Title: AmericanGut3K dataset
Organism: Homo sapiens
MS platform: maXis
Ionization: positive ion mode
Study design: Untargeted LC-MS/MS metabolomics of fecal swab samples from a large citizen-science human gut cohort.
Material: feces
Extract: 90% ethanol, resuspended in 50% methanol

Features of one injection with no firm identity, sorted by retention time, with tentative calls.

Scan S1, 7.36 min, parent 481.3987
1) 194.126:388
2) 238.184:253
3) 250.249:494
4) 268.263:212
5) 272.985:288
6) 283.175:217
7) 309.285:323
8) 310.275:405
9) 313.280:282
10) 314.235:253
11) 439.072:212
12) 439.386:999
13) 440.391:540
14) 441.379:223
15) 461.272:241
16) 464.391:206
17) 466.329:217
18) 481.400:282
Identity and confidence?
Losses from the precursor: C2H2O to 439.386.

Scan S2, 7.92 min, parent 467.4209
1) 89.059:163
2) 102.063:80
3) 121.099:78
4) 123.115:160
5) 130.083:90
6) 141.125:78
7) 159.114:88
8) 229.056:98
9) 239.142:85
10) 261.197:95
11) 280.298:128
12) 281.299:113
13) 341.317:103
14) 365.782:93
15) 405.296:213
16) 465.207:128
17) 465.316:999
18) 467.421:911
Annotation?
Small ions: 89.059 C4H9O2+. Possible markers: 89.059 (polyethylene glycol unit).

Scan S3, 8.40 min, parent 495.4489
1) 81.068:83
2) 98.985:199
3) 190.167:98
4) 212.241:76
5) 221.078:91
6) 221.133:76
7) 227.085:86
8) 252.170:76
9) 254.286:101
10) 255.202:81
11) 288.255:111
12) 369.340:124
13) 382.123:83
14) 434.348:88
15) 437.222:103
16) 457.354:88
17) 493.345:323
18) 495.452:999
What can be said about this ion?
No confident match or formula.

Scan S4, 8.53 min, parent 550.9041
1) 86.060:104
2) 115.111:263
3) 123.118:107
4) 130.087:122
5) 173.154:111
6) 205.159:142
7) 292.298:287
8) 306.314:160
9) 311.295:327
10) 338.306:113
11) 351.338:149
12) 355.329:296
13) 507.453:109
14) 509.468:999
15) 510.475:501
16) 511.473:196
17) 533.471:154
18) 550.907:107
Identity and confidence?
Small ions: 173.154 C10H21O2+, 130.087 C6H12NO2+, 86.060 C4H8NO+.

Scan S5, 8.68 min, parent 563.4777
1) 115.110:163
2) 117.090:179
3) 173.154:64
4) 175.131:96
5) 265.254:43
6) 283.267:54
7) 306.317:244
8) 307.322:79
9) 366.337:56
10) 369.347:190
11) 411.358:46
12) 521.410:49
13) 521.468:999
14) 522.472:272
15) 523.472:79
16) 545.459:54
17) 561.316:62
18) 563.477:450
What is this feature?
Losses from the precursor: C2H2O to 521.468. Ranked ion formulas (unconfirmed): C34H63N2O4+, score 0.70. Assuming C34H63N2O4+: fragment formulas: 521.468 C32H61N2O3+, 411.358 C24H47N2O3+, 369.347 C22H45N2O2+, 366.337 C23H44NO2+, 306.317 C21H40N+, 173.154 C10H21O2+.
